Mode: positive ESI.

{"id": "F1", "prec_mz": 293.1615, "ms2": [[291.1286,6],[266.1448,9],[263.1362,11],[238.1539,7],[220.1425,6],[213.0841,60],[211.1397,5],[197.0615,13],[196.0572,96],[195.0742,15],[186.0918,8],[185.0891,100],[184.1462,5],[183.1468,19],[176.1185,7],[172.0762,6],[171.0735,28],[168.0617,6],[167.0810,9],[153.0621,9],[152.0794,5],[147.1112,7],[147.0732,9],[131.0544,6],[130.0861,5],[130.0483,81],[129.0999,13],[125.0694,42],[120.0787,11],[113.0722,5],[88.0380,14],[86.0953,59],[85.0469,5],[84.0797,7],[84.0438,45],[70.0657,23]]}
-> By mass alone: 84.0438 C4H6NO+, 70.0657 C4H8N+. Retention 193 s.

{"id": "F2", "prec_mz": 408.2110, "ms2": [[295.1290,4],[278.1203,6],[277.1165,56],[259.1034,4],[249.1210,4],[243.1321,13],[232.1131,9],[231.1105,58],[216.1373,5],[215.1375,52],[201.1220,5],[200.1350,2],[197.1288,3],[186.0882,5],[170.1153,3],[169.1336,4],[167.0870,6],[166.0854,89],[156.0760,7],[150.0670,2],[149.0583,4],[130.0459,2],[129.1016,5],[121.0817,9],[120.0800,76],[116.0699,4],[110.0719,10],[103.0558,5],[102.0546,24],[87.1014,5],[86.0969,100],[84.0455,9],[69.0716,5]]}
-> Tentative composition C20H30N3O6+. A better scan would help confirm this. Retention 221 s.
Assigned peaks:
  295.1290 C14H19N2O5+
  186.0882 C7H12N3O3+
  156.0760 C6H10N3O2+
  129.1016 C6H13N2O+
  120.0800 C8H10N+
  110.0719 C5H8N3+
  102.0546 C4H8NO2+
  86.0969 C5H12N+
Ranked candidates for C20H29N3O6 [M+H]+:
  Ile-Glu-Phe, CCC(C)C(N)C(=O)NC(CCC(=O)O)C(=O)NC(Cc1ccccc1)C(=O)O (0.21)
  Leu-Glu-Phe, CC(C)CC(N)C(=O)NC(CCC(=O)O)C(=O)NC(Cc1ccccc1)C(=O)O (0.06)
  none of these (0.73)

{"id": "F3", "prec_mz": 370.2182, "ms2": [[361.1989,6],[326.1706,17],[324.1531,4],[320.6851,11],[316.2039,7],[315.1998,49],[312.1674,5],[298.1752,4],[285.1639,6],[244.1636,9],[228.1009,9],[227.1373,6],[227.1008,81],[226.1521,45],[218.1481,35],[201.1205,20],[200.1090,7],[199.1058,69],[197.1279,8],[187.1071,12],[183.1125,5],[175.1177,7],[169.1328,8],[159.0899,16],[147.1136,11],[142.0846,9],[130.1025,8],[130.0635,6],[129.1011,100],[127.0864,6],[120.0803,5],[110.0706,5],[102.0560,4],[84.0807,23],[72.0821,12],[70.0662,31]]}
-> By mass alone: 84.0807 C5H10N+, 70.0662 C4H8N+. Retention 190 s.

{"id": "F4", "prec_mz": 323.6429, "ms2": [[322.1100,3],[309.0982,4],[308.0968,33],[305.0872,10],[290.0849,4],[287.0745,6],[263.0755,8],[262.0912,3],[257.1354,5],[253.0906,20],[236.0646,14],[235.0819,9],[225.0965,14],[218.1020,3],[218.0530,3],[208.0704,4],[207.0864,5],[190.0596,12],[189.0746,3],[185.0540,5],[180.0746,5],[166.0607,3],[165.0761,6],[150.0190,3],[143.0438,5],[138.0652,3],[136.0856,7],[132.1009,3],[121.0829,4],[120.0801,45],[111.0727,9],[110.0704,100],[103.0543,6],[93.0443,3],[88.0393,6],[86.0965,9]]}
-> By mass alone: 120.0801 C8H10N+, 103.0543 C8H7+, 88.0393 C3H6NO2+, 86.0965 C5H12N+. Retention 212 s.

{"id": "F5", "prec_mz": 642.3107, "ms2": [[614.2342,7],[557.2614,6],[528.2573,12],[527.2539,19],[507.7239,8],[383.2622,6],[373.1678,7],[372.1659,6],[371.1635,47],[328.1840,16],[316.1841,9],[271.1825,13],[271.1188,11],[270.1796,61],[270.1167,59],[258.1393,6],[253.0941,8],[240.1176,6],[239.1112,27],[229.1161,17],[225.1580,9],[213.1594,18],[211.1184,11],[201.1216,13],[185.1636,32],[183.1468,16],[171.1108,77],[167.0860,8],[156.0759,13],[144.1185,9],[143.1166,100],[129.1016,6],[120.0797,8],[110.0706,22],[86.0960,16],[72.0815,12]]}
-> Tentative composition C30H45N5NaO9+. Another ion of the same compound would help confirm this. Retention 209 s.
Assigned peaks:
  527.2539 C27H35N4O7+
  383.2622 C17H36N4NaO4+
  371.1635 C23H24NaO3+
  270.1796 C11H25N3NaO3+
  270.1167 C8H17N5NaO4+
  239.1112 C8H16N4NaO3+
  229.1161 C8H18N2NaO4+
  225.1580 C10H22N2NaO2+
  213.1594 C11H21N2O2+
  201.1216 C7H18N2NaO3+
  183.1468 C8H20N2NaO+
  171.1108 C6H16N2NaO2+
  167.0860 C13H11+
  129.1016 C6H13N2O+
  86.0960 C5H12N+
  72.0815 C4H10N+

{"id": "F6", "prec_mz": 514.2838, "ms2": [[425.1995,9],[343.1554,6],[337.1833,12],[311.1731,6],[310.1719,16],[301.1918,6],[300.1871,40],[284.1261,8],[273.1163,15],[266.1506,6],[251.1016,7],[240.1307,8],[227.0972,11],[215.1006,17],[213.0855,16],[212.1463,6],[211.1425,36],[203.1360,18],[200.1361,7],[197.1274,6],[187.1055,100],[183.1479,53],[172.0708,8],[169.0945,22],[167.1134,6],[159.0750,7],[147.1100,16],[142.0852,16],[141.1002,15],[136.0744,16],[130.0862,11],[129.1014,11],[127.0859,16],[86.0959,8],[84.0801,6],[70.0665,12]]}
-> By mass alone: 86.0959 C5H12N+, 84.0801 C5H10N+. Retention 196 s.

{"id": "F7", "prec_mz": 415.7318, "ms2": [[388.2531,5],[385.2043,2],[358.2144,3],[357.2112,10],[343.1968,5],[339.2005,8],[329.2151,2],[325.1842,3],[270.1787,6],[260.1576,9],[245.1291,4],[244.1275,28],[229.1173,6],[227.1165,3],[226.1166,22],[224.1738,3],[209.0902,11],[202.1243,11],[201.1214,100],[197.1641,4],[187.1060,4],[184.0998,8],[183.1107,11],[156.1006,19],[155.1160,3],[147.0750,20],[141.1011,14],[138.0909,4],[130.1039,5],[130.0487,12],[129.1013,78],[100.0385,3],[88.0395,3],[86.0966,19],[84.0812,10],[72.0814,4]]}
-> By mass alone: 86.0966 C5H12N+, 84.0812 C5H10N+. Retention 208 s.

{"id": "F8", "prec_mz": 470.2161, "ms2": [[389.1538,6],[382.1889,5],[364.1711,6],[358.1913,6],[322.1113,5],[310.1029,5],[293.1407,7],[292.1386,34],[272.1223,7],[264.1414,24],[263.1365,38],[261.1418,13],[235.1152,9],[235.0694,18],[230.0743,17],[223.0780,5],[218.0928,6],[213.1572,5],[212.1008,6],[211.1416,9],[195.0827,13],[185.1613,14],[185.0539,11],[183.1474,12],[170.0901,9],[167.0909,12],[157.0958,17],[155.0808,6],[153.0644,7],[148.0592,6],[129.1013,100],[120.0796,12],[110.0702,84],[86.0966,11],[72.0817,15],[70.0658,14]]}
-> By mass alone: 86.0966 C5H12N+, 72.0817 C4H10N+, 70.0658 C4H8N+. Retention 200 s.

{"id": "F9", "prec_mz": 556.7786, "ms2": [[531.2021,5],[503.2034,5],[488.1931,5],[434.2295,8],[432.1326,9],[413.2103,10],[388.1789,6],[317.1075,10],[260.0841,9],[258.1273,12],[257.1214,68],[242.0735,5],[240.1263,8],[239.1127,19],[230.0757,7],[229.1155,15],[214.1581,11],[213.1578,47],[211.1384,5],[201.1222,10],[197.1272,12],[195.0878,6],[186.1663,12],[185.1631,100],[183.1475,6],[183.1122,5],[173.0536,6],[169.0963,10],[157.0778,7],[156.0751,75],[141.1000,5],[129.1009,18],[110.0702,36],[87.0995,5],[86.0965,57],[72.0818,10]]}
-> By mass alone: 86.0965 C5H12N+, 72.0818 C4H10N+. Retention 202 s.

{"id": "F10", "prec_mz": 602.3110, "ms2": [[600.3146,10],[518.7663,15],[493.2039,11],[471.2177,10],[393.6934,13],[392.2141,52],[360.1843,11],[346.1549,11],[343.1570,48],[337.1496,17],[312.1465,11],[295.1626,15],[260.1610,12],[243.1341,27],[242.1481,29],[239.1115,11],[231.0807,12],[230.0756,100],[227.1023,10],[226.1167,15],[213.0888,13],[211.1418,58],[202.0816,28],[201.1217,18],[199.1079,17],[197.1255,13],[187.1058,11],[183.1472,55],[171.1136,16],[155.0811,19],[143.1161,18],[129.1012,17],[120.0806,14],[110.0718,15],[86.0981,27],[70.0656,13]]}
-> Likely formula C25H43N7O10 ([M+H]+, ion C25H44N7O10+). A better scan would help confirm this. Retention 219 s.
Assigned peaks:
  493.2039 C23H31N3O9+•
  471.2177 C19H31N6O8+
  392.2141 C15H30N5O7+
  360.1843 C9H26N7O8+
  343.1570 C9H23N6O8+
  312.1465 C16H18N5O2+
  295.1626 C10H23N4O6+
  243.1341 C11H19N2O4+
  242.1481 C9H18N6O2+•
  227.1023 C10H15N2O4+
  213.0888 C10H9N6+
  202.0816 C7H12N3O4+
  199.1079 C9H15N2O3+
  197.1255 C5H17N4O4+
  171.1136 C8H15N2O2+
  155.0811 C7H11N2O2+
  120.0806 C8H10N+
  110.0718 C5H8N3+
  70.0656 C4H8N+

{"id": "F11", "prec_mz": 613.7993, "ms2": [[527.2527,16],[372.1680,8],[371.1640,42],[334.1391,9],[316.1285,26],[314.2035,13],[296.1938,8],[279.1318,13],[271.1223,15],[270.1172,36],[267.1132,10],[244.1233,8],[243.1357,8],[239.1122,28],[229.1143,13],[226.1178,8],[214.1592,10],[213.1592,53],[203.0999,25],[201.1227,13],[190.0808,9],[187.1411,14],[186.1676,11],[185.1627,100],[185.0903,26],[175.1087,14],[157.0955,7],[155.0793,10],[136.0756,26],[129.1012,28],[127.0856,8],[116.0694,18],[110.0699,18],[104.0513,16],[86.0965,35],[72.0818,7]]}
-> By mass alone: 86.0965 C5H12N+, 72.0818 C4H10N+. Retention 200 s.

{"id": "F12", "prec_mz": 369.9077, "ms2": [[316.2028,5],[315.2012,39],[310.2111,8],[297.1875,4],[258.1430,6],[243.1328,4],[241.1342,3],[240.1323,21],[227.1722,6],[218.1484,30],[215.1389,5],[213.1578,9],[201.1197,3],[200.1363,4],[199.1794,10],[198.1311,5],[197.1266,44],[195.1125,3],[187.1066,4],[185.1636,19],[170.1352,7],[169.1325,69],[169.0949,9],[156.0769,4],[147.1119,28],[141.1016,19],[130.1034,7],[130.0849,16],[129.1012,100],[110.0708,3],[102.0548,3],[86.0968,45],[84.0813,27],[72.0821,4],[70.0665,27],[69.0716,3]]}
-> By mass alone: 86.0968 C5H12N+, 84.0813 C5H10N+. Retention 217 s.

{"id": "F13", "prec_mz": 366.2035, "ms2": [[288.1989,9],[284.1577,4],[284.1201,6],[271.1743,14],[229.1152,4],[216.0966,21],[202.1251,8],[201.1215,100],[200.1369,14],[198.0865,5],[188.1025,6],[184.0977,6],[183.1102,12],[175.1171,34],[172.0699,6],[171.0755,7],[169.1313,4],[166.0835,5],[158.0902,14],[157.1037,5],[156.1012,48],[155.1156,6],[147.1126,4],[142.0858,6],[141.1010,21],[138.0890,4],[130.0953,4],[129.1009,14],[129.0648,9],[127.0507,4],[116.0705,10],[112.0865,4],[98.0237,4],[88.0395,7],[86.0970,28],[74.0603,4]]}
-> Tentative composition C18H28N3O5+. Retention 189 s.

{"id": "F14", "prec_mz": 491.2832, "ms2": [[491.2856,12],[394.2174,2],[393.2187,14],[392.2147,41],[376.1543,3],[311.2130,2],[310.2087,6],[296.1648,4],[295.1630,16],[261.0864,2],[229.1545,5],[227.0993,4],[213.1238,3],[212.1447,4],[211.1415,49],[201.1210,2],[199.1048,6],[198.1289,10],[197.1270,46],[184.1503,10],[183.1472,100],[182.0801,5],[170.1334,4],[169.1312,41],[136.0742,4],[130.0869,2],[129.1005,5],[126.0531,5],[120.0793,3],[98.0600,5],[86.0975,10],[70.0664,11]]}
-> Likely formula C25H38N4O6 ([M+H]+, ion C25H39N4O6+). Retention 210 s.

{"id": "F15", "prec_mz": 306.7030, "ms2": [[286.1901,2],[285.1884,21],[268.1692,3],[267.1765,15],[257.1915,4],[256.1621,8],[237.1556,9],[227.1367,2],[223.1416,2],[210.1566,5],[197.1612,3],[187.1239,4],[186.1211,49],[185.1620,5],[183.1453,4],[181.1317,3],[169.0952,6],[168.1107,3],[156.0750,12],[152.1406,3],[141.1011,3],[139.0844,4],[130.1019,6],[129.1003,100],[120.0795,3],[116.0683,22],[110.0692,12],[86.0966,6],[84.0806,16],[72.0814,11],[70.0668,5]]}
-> By mass alone: 86.0966 C5H12N+, 84.0806 C5H10N+, 72.0814 C4H10N+. Retention 192 s.

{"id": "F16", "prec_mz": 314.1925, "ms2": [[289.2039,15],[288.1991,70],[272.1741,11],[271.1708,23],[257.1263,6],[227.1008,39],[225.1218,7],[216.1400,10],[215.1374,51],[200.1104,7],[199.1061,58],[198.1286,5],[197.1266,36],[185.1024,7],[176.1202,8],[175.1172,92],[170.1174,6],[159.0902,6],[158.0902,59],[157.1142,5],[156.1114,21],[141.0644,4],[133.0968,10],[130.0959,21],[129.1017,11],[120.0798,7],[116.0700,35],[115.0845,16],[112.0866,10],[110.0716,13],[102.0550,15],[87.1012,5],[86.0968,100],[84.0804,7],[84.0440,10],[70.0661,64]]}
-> By mass alone: 133.0968 C5H13N2O2+, 116.0700 C5H10NO2+, 112.0866 C5H10N3+, 102.0550 C4H8NO2+, 86.0968 C5H12N+, 84.0804 C5H10N+, 84.0440 C4H6NO+, 70.0661 C4H8N+. Retention 195 s.

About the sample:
Source given for the study: food metagenome
Acquired on: maXis
Method: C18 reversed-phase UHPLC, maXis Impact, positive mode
Material: beef
Extract: ethanol
Data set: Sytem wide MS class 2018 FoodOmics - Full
